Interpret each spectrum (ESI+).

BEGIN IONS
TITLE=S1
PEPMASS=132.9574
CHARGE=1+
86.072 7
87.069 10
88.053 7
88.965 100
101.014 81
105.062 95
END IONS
Reads as inorganic or metal-containing ion. This scan alone may not settle the call. Estimated probability 0.73. Retention time: 631 s.

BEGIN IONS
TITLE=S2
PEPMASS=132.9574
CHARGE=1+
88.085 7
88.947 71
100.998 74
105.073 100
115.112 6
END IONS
Reads as inorganic or metal-containing ion. This scan alone may not settle the call. Estimated probability 0.69. Retention time: 632 s.

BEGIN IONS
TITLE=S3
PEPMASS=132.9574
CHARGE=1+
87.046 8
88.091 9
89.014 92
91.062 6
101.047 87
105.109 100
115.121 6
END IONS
Reads as inorganic or metal-containing ion. This scan alone may not settle the call. Estimated probability 0.65. Retention time: 630 s.

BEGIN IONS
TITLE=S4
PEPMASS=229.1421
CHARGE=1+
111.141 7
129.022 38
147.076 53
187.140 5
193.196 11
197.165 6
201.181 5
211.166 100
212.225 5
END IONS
Ion formula probably C12H21O4+. This scan alone may not settle the call. Some main peaks are unassigned, so the spectrum may be mixed. Retention time: 632 s.

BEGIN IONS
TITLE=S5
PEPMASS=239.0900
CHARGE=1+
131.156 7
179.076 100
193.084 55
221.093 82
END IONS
Ion formula probably C12H15O5+. This scan alone may not settle the call. Some main peaks are unassigned, so the spectrum may be mixed. Retention time: 631 s.

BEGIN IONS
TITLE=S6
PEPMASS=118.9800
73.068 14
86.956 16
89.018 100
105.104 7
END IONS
Reads as inorganic or metal-containing ion. This scan alone may not settle the call. Estimated probability 0.78. Retention time: 631 s.

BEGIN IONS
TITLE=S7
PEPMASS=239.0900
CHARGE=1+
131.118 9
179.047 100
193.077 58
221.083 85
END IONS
Ion formula probably C12H15O5+. This scan alone may not settle the call. Some main peaks are unassigned, so the spectrum may be mixed. Retention time: 632 s.

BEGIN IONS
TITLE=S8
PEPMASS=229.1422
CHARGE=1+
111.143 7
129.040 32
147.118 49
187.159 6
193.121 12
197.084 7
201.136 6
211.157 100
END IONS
Ion formula probably C12H21O4+. This scan alone may not settle the call. Some main peaks are unassigned, so the spectrum may be mixed. Retention time: 631 s.

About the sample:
Organism: Homo sapiens
Acquired on: LTQ Orbitrap Velos (Thermo Scientific)
Preparation in this study: Plasma extraction, reverse phase LC-MS on LTQ Orbitrap Velos, positive electrospray ionization, two analytical batches with pooled QC injections.
Material: maternal plasma
Data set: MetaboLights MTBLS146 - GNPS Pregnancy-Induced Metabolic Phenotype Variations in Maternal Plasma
